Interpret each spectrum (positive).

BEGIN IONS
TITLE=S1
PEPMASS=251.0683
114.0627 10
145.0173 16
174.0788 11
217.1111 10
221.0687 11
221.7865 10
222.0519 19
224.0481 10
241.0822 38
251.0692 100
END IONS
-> Ion formula C14H12NaO3+; adduct and structure open. This ion alone may not settle the call. Much of the strong signal is not assigned to this ion. RT = 415 s

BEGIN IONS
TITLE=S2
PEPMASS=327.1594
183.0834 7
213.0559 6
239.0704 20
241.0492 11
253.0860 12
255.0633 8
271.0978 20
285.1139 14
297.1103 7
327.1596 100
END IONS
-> Ion formula C20H23O4+; adduct and structure open. This scan alone may not settle the call. RT = 416 s

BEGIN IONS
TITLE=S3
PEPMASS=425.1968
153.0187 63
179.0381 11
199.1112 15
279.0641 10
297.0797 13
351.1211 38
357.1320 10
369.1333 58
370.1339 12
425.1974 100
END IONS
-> Likely formula C25H28O6 ([M+H]+, ion C25H29O6+). Estimated probability 0.89. RT = 416 s.
Peak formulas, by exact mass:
- 153.0187: C7H5O4+
- 199.1112: C14H15O+
- 357.1320: C20H21O6+ loss of C5H8
- 369.1333: C21H21O6+ loss of C4H8
- 425.1974: C25H29O6+ precursor
Chance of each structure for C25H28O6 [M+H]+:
- Sigmoidin A, CC(C)=CCc1cc(C2CC(=O)c3c(O)cc(O)cc3O2)c(CC=C(C)C)c(O)c1O (24%)
- Flemiflavanone D, CC(C)=CCc1c(O)cc(O)c2c1OC(c1ccc(O)c(CC3OC3(C)C)c1)CC2=O (7%)
- CC(C)=CCc1cc(C2CC(=O)c3c(O)cc(O)cc3O2)cc(CC2OC2(C)C)c1O (in silico) (5%)
- CC(C)=CCc1cc(C2CC(=O)c3c(O)cc(O)cc3O2)cc2c1OC(C)(C)C(O)C2 (5%)
- other (59%)

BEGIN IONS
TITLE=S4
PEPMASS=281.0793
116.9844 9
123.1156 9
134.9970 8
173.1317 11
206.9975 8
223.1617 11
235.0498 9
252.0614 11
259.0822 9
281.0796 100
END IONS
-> Tentative composition C15H14NaO4+. This scan alone may not settle the call. RT = 416 s

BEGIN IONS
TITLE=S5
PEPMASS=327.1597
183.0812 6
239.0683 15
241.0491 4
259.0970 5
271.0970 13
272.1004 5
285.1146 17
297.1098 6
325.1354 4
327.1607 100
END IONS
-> Ion formula C20H23O4+; adduct and structure open. This scan alone may not settle the call. RT = 417 s

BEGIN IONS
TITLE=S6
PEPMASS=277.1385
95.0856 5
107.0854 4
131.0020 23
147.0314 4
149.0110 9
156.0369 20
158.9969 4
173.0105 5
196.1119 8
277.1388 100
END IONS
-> Fragments with one fitting formula: 107.0854 C8H11+, 95.0856 C7H11+. RT = 417 s

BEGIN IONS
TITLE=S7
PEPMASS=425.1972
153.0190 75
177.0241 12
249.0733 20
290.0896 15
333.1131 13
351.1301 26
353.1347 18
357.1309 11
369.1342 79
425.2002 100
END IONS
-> Precursor loses C4H8 to 369.1342. RT = 417 s

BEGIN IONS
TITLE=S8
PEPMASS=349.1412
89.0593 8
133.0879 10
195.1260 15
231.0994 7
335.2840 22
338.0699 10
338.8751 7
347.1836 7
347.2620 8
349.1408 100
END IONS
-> Tentative composition C20H22NaO4+. This scan alone may not settle the call. RT = 418 s

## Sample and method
Organism or sample type: Citrus sinensis
Mass spectrometer: maXis 4G
Preparation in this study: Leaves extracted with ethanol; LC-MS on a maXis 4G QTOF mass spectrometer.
Method: maXis 4G LC-MS
Extract: ethanol
Material: leaf
Data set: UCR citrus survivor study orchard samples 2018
